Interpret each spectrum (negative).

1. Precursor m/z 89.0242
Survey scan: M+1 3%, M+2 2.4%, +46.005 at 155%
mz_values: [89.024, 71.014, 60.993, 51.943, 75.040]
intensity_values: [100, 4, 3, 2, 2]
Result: C3H5O3-; most likely C3H6O3 as [M-H]-. No structure assigned. Eluted at 0.8 min. Collision energy 35.
Peaks: 89.024 = C3H5O3- (precursor) | 71.014 = C3H3O2- (H2O lost) | 60.993 = CHO3- (C2H4 lost)
Ranked candidates for C3H6O3 [M-H]-: Dihydroxyacetone, O=C(CO)CO: 18% | something else: 82%

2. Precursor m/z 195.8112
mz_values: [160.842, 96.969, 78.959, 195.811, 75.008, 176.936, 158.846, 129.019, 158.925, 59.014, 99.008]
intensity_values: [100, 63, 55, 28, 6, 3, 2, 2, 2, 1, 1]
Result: Reads as inorganic or metal-containing ion. Eluted at 0.9 min. Collision energy 35.

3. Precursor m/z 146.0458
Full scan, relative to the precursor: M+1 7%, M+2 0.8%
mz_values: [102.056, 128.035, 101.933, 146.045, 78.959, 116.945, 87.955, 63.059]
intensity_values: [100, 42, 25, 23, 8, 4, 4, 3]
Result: Tentatively glutamic acid, NC(CCC(=O)O)C(=O)O (C5H9NO4, [M-H]-). Likely class: Carboxylic acids and derivatives. Eluted at 0.9 min. Collision energy 35.
Peaks: 146.045 = C5H8NO4- (precursor) | 128.035 = C5H6NO3- (H2O lost) | 102.056 = C4H8NO2- (CO2 lost)
Ranked candidates for C5H9NO4 [M-H]-: glutamic acid, NC(CCC(=O)O)C(=O)O: 61% | something else: 39%

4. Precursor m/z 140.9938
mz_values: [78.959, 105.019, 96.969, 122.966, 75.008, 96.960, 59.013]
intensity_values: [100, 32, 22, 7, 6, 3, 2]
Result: Formula: undetermined. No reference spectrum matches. The spectrum may be mixed. Eluted at 0.8 min. Collision energy 35.

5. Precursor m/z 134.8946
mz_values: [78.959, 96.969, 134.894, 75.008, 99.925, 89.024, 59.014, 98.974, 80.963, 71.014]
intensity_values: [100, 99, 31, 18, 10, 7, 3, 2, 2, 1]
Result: Reads as inorganic or metal-containing ion. The spectrum may be mixed. Eluted at 0.8 min. Collision energy 35.

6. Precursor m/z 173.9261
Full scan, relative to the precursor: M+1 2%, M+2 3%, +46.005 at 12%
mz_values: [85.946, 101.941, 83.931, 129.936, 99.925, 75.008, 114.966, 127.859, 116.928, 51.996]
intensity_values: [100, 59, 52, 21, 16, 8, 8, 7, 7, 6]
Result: Reads as inorganic or metal-containing ion. Eluted at 0.5 min. Collision energy 35.

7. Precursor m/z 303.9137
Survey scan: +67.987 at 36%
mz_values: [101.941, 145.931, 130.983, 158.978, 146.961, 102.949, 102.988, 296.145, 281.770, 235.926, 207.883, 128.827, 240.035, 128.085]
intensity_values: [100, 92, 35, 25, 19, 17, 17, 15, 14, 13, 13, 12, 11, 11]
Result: Reads as inorganic or metal-containing ion. Eluted at 0.5 min. Collision energy 35.

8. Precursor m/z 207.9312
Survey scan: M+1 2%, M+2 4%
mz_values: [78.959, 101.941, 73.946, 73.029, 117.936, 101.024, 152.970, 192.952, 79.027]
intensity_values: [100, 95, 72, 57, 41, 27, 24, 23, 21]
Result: Reads as iron adduct ion (FeC3H4O7-). A better scan would help confirm this. Eluted at 0.6 min. Collision energy 35.

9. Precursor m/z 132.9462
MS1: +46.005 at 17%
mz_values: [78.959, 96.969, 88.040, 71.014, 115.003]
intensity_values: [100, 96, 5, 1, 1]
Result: Neutral losses: HCl to 96.969. Formula: undetermined. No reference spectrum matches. Eluted at 0.8 min. Collision energy 35.

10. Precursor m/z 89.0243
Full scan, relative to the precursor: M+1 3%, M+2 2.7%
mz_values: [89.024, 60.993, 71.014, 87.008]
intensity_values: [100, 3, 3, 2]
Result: Likely Lactic acid, CC(O)C(=O)O (C3H6O3, [M-H]-). Eluted at 0.5 min. Collision energy 35.
Peaks: 89.024 = C3H5O3- (precursor) | 71.014 = C3H3O2- (H2O lost) | 60.993 = CHO3- (C2H4 lost)
Ranked candidates for C3H6O3 [M-H]-: Lactic acid, CC(O)C(=O)O: 87% | Dihydroxyacetone, O=C(CO)CO: 6% | something else: 7%

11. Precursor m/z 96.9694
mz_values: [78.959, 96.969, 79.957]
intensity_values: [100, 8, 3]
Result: Best ion formula, uncertain: H2O4P-. Another ion of the same compound would help confirm this. Eluted at 0.7 min. Collision energy 35.
Peaks: 96.969 = H2O4P- (precursor) | 78.959 = O3P- (H2O lost)

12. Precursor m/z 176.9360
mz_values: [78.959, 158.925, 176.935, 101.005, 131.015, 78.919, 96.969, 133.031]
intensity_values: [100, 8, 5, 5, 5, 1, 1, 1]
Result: Reads as inorganic or metal-containing ion. A better scan would help confirm this. Eluted at 0.8 min. Collision energy 35.

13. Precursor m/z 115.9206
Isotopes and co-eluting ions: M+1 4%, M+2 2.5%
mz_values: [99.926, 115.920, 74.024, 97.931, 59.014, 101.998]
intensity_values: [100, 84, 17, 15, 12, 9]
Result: Formula: undetermined. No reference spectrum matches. Eluted at 0.5 min. Collision energy 35.

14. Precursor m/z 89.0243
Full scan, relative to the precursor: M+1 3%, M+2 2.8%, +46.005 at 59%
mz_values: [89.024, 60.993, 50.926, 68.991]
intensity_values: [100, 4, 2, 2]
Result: The ion is C3H5O3-. A better scan would help confirm this. Eluted at 0.9 min. Collision energy 35.

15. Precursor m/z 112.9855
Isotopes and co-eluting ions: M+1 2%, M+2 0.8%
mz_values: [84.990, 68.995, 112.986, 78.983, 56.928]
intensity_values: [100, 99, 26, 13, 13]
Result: Best ion formula, uncertain: C2F3O2-. Eluted at 0.6 min. Collision energy 35.
Peaks: 112.986 = C2F3O2- (precursor) | 84.990 = CF3O- (CO lost) | 68.995 = CF3- (CO2 lost)
Ranked candidates for C2HF3O2 [M-H]-: Trifluoroacetic acid, O=C(O)C(F)(F)F: 37% | something else: 63%

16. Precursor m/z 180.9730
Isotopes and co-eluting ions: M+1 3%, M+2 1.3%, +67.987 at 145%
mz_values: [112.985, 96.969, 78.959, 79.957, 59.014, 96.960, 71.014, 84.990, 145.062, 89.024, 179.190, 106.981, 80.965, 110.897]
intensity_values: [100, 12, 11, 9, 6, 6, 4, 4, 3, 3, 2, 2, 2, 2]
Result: Reads as inorganic or metal-containing ion. Eluted at 0.6 min. Collision energy 35.

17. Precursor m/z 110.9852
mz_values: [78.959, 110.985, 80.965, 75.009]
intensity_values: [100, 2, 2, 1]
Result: Likely Methyl dihydrogen phosphate, COP(=O)(O)O (CH5O4P, [M-H]-). Eluted at 0.8 min. Collision energy 35.
Peaks: 110.985 = CH4O4P- (precursor) | 78.959 = O3P- metaphosphate
Ranked candidates for CH5O4P [M-H]-: Methyl dihydrogen phosphate, COP(=O)(O)O: 81% | something else: 19%

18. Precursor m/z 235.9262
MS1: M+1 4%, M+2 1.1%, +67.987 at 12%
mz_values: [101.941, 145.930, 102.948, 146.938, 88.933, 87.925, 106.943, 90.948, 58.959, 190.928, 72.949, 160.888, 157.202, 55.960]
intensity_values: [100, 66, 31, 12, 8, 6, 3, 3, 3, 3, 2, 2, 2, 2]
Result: Reads as inorganic or metal-containing ion. Eluted at 0.5 min. Collision energy 35.

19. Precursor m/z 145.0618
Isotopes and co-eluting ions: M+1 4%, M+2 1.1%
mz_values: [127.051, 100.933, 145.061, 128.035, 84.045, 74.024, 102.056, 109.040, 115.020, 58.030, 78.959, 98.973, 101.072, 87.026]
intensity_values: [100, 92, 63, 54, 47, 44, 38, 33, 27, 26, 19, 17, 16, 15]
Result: Likely Glutamine, NC(=O)CCC(N)C(=O)O (C5H10N2O3, [M-H]-). Likely class: Carboxylic acids and derivatives. Eluted at 0.7 min. Collision energy 35.
Peaks: 145.061 = C5H9N2O3- (precursor) | 128.035 = C5H6NO3- (NH3 lost) | 127.051 = C5H7N2O2- (H2O lost) | 109.040 = C5H5N2O- (2 H2O lost) | 102.056 = C4H8NO2- (HNCO lost) | 101.072 = C4H9N2O- (CO2 lost) | 84.045 = C4H6NO- (CH3NO2 lost) | 74.024 = C2H4NO2- glycinate | 58.030 = C2H4NO- (C3H5NO2 lost)
Ranked candidates for C5H10N2O3 [M-H]-: Glutamine, NC(=O)CCC(N)C(=O)O: 80% | 2-amino-5-hydroxyiminopentanoic acid, NC(CCC=NO)C(=O)O: 4% | something else: 16%

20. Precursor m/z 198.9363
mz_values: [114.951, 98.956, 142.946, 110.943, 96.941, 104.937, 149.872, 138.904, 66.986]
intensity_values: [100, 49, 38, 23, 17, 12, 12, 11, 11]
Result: Reads as inorganic or metal-containing ion. Eluted at 0.5 min. Collision energy 35.

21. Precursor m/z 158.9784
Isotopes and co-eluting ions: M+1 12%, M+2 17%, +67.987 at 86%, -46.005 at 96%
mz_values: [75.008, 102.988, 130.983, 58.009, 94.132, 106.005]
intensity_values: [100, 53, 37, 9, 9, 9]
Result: Neutral losses: CO to 130.983. Formula: undetermined. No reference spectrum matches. Eluted at 0.6 min. Collision energy 35.

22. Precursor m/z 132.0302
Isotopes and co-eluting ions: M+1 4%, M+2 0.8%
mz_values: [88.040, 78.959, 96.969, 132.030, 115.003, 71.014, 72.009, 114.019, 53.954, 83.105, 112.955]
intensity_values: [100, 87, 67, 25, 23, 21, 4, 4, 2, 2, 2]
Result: Tentatively Aspartic acid, NC(CC(=O)O)C(=O)O (C4H7NO4, [M-H]-). Eluted at 0.8 min. Collision energy 35.

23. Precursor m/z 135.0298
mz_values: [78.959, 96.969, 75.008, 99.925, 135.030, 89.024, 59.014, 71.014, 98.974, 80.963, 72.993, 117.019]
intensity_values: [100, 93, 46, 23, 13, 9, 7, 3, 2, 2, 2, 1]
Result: Best ion formula, uncertain: C4H7O5-. Much of the strong signal is not assigned to this ion. The spectrum may be mixed. Eluted at 0.8 min. Collision energy 35.

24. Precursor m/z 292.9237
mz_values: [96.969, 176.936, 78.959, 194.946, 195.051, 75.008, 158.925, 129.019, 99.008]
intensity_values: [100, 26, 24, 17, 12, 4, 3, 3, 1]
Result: Reads as inorganic or metal-containing ion. Eluted at 0.8 min. Collision energy 35.

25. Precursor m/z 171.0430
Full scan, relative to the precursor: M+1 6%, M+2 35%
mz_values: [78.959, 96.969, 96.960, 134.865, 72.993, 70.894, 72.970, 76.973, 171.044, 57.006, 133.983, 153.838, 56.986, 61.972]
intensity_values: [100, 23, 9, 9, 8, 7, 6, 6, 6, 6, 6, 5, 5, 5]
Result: Reads as inorganic or metal-containing ion. Eluted at 0.9 min. Collision energy 35.

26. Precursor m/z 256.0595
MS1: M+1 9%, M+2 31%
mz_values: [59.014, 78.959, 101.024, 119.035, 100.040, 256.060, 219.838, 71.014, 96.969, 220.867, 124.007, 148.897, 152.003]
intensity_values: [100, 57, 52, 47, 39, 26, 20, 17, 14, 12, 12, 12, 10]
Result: [M+Cl]- of C8H15NO6; a weak lead is N-acetylglucosamine, CC(=O)NC1C(O)OC(CO)C(O)C1O or something close to it. Likely class: Organooxygen compounds. Eluted at 0.8 min. Collision energy 35.
Peaks: 256.060 = C8H15ClNO6- (precursor) | 119.035 = C4H7O4- (C4H8ClNO2 lost) | 101.024 = C4H5O3- (C4H10ClNO3 lost) | 100.040 = C4H6NO2- (C4H9ClO4 lost) | 96.969 = CH2ClO3- (C7H13NO3 lost) | 78.959 = CClO2- (C7H15NO4 lost) | 71.014 = C3H3O2- (C5H12ClNO4 lost) | 59.014 = C2H3O2- (C6H12ClNO4 lost)
Ranked candidates for C8H15NO6 [M+Cl]-: N-acetylglucosamine, CC(=O)NC1C(O)OC(CO)C(O)C1O: 18% | N-Acetyl-D-Mannosamine, CC(=O)NC(C=O)C(O)C(O)C(O)CO: 18% | something else: 64%

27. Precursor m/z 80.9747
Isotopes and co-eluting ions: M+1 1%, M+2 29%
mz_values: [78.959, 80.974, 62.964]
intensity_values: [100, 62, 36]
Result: The ion is H2O3P-. May be an in-source fragment. Eluted at 0.9 min. Collision energy 35.

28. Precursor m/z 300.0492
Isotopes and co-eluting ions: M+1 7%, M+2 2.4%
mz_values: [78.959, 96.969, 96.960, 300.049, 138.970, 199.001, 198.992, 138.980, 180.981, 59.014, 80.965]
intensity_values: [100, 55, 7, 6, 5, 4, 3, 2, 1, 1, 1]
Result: Tentatively N-Acetyl-D-Glucosamine 6-Phosphate, CC(=O)NC1C(O)OC(COP(=O)(O)O)C(O)C1O (C8H16NO9P, [M-H]-). Likely class: Organooxygen compounds. Eluted at 0.8 min. Collision energy 35.
Peaks: 300.049 = C8H15NO9P- (precursor) | 96.969 = H2O4P- | 78.959 = O3P-
Ranked candidates for C8H16NO9P [M-H]-: N-Acetyl-D-Glucosamine 6-Phosphate, CC(=O)NC1C(O)OC(COP(=O)(O)O)C(O)C1O: 61% | CC(=O)NC(C=O)C(O)C(O)C(O)COP(=O)(O)O: 7% | something else: 32%

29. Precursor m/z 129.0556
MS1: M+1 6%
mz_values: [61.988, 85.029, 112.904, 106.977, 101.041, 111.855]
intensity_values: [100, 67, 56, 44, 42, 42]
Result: Best ion formula, uncertain: C6H9O3-. A better scan would help confirm this. Much of the strong signal is not assigned to this ion. Eluted at 0.5 min. Collision energy 35.

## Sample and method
Organism: Homo sapiens
MS platform: Thermo Fusion Tribrid Orbitrap
Preparation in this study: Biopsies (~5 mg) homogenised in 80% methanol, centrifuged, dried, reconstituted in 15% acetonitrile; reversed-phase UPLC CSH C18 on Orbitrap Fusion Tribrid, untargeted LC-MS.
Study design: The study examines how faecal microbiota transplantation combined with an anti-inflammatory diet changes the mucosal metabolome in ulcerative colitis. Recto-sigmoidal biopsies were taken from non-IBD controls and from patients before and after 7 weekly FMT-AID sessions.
Clinical group: ulcerative colitis
Material: colon biopsy
Treatment: after FMT-AID
This injection: sample source: Biopsy
Data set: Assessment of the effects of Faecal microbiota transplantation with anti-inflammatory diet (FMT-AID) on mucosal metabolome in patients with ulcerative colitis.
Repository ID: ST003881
